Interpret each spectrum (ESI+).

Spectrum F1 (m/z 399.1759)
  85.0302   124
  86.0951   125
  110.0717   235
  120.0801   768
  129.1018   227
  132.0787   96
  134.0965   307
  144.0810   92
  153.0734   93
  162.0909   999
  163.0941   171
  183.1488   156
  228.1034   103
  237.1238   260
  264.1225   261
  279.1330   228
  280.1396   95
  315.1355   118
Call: C18H27N2O8+; most likely C18H26N2O8 as [M+H]+. No structure assigned. A better scan would help confirm this. (p = 0.84). Retention time: 2.7 min.
Fragment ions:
- 86.0951 = C5H12N+
- 120.0801 = C8H10N+
- 129.1018 = C6H13N2O+
- 134.0965 = C9H12N+
- 144.0810 = C10H10N+
- 162.0909 = C10H12NO+
- 183.1488 = C10H19N2O+
- 264.1225 = C14H18NO4+
- 279.1330 = C14H19N2O4+

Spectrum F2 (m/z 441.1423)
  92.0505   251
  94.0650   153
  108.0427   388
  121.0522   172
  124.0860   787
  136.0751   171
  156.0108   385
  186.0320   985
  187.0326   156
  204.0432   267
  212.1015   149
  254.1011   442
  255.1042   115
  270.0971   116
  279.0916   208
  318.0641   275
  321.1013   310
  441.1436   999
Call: [M+H]+ of C18H24N4O7S, probably Cc1cc(C)nc(NS(=O)(=O)c2ccc(NC3OC(CO)C(O)C(O)C3O)cc2)n1. Likely class: Benzene and substituted derivatives. (p = 0.76). Retention time: 2.3 min.
Fragment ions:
- 94.0650 = C6H8N+
- 108.0427 = C4H4N4+•
- 121.0522 = C7H7NO+•
- 124.0860 = C6H10N3+ from *Nc1nc(C)cc(C)n1
- 136.0751 = C8H10NO+
- 156.0108 = C6H6NO2S+
- 212.1015 = C9H14N3O3+
- 254.1011 = C12H16NO5+ from *c1ccc(NC2OC(CO)C(O)C(O)C2O)cc1
- 270.0971 = C12H16NO6+
- 279.0916 = C8H15N4O7+
- 318.0641 = C12H16NO7S+ from *S(=O)(=O)c1ccc(NC2OC(CO)C(O)C(O)C2O)cc1
- 441.1436 = C18H25N4O7S+ precursor
Structure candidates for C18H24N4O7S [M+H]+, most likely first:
- Cc1cc(C)nc(NS(=O)(=O)c2ccc(NC3OC(CO)C(O)C(O)C3O)cc2)n1: 0.76
- something else: 0.24

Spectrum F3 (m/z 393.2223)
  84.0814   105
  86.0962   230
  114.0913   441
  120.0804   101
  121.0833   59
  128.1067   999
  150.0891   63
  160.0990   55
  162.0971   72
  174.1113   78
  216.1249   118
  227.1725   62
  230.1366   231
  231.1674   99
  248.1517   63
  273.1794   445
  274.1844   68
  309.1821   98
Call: Best ion formula, uncertain: C17H33N2O8+. (p = 0.68). Retention time: 3.0 min.
Fragment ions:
- 86.0962 = C5H12N+
- 114.0913 = C6H12NO+
- 120.0804 = C8H10N+
- 128.1067 = C7H14NO+
- 174.1113 = C8H16NO3+
- 216.1249 = C13H16N2O+•
- 230.1366 = C11H20NO4+
- 273.1794 = C13H25N2O4+

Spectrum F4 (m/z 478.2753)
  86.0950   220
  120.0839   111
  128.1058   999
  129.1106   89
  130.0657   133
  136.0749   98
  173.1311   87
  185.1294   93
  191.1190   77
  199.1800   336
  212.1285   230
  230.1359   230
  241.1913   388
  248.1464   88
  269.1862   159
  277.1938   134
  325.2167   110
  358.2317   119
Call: C21H40N3O9+; most likely C21H39N3O9 as [M+H]+. No structure assigned. A better scan would help confirm this. (p = 0.82). Retention time: 3.2 min.
Fragment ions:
- 86.0950 = C5H12N+
- 128.1058 = C7H14NO+
- 136.0749 = C8H10NO+
- 173.1311 = C13H17+
- 199.1800 = C11H23N2O+
- 212.1285 = C14H16N2+•
- 241.1913 = C13H25N2O2+
- 248.1464 = C11H22NO5+
- 269.1862 = C14H25N2O3+
- 358.2317 = C17H32N3O5+

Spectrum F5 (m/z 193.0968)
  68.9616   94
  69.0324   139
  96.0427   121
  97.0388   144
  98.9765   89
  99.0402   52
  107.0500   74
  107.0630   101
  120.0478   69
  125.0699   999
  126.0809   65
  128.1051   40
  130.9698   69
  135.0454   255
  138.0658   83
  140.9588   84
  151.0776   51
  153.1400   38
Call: C10H13N2O2+; most likely C10H12N2O2 as [M+H]+. No structure assigned. A better scan would help confirm this. (p = 0.80). Retention time: 2.6 min.
Fragment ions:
- 69.0324 = C4H5O+
- 97.0388 = C4H5N2O+ (loss of C6H8O)
- 125.0699 = C6H9N2O+ (loss of C4H4O)

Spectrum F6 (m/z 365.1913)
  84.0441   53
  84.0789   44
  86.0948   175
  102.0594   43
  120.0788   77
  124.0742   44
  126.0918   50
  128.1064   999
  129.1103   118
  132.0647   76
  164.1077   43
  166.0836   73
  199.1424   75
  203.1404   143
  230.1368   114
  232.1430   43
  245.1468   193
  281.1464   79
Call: By mass alone: 132.0647 C5H10NO3+, 84.0441 C4H6NO+. Retention time: 2.3 min.

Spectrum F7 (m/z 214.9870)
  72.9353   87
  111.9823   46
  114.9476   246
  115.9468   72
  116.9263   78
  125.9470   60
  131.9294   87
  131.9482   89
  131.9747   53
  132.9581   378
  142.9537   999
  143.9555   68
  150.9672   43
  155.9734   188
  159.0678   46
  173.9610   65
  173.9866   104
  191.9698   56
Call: Reads as inorganic or metal-containing ion. (p = 0.80). Retention time: 2.4 min.

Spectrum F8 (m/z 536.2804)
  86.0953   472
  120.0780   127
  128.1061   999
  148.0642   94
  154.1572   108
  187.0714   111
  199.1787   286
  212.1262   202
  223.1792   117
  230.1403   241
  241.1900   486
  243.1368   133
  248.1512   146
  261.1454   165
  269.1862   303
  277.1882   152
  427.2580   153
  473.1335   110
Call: By mass alone: 86.0953 C5H12N+. Often a marker: 86.0953 (leucine or isoleucine immonium); isomers are possible. Retention time: 3.2 min.

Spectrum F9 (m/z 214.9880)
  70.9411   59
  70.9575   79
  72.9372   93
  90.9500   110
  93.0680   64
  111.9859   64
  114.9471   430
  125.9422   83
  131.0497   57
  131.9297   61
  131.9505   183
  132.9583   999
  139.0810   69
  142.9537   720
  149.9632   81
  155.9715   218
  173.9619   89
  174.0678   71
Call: Reads as inorganic or metal-containing ion. (p = 0.80). Retention time: 2.8 min.

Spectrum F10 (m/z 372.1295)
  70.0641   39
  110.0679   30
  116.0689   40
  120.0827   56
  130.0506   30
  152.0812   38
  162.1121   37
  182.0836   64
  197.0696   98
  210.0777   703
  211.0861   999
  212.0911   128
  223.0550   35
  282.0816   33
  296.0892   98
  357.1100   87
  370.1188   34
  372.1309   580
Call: [M+H]+ of C20H16F3N3O; best candidate, uncertain: O=C(Nc1cccc(C(F)(F)F)c1)c1ccccc1NCc1ccncc1. A better scan would help confirm this. (p = 0.62). Retention time: 3.1 min.
Fragment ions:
- 197.0696 = C12H9N2O+
- 210.0777 = C13H10N2O+•
- 211.0861 = C13H11N2O+
- 372.1309 = C20H17F3N3O+ precursor
Structure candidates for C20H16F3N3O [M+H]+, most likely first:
- O=C(Nc1cccc(C(F)(F)F)c1)c1ccccc1NCc1ccncc1: 0.62
- something else: 0.38

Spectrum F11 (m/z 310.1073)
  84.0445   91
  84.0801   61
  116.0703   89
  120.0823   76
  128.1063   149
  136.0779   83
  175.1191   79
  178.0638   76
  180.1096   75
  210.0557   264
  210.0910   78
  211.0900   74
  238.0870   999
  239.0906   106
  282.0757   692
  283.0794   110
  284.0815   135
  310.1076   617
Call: Best ion formula, uncertain: C18H16NO4+. A better scan would help confirm this. Retention time: 2.7 min.

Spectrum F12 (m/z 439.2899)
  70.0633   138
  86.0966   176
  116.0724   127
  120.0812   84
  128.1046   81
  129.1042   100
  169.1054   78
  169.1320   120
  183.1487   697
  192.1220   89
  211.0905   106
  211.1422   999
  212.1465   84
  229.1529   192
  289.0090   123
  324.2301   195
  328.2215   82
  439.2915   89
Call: Best ion formula, uncertain: C22H39N4O5+. (p = 0.68). Retention time: 3.2 min.
Fragment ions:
- 86.0966 = C5H12N+
- 120.0812 = C8H10N+
- 169.1320 = C9H17N2O+
- 183.1487 = C10H19N2O+
- 192.1220 = C8H18NO4+
- 211.1422 = C11H19N2O2+
- 229.1529 = C11H21N2O3+
- 324.2301 = C20H28N4+•
- 328.2215 = C16H30N3O4+
- 439.2915 = C22H39N4O5+ precursor

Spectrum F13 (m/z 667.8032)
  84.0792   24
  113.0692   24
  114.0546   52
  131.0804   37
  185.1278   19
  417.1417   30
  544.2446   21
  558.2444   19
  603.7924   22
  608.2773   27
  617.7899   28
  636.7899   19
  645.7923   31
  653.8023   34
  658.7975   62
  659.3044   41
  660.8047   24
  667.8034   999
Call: By mass alone: 131.0804 C5H11N2O2+, 114.0546 C5H8NO2+. Retention time: 2.3 min.

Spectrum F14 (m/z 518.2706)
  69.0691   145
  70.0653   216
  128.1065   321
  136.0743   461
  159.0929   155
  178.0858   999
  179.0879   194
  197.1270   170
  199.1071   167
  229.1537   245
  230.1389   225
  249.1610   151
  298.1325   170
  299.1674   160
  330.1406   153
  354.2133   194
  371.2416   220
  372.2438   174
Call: By mass alone: 128.1065 C7H14NO+, 70.0653 C4H8N+, 69.0691 C5H9+. Often a marker: 70.0653 (proline immonium); isomers are possible. Retention time: 3.1 min.

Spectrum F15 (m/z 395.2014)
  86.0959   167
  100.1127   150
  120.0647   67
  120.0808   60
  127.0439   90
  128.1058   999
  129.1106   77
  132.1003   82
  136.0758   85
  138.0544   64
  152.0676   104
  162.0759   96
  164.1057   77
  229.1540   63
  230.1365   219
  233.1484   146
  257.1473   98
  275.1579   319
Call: Best ion formula, uncertain: C16H31N2O9+. This ion alone may not settle the call. (p = 0.55). Retention time: 2.3 min.
Fragment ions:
- 86.0959 = C5H12N+
- 120.0647 = C4H10NO3+
- 120.0808 = C8H10N+
- 128.1058 = C7H14NO+
- 132.1003 = C6H14NO2+
- 136.0758 = C8H10NO+
- 138.0544 = C7H8NO2+
- 162.0759 = C6H12NO4+
- 164.1057 = C10H14NO+
- 229.1540 = C11H21N2O3+
- 230.1365 = C11H20NO4+
- 233.1484 = C10H21N2O4+
- 257.1473 = C12H21N2O4+
- 275.1579 = C12H23N2O5+

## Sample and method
Organism or sample type: Pseudomonas aeruginosa
Acquired on: impact
This injection: setting: static 24-well plate, 37 C; time: 72 h; porcine gastric mucin: none; strain: PAO1; medium: SCFM1 artificial sputum medium
Data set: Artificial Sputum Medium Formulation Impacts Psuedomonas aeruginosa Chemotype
Keywords: artificial sputum medium, ASM, Biofilm
MassIVE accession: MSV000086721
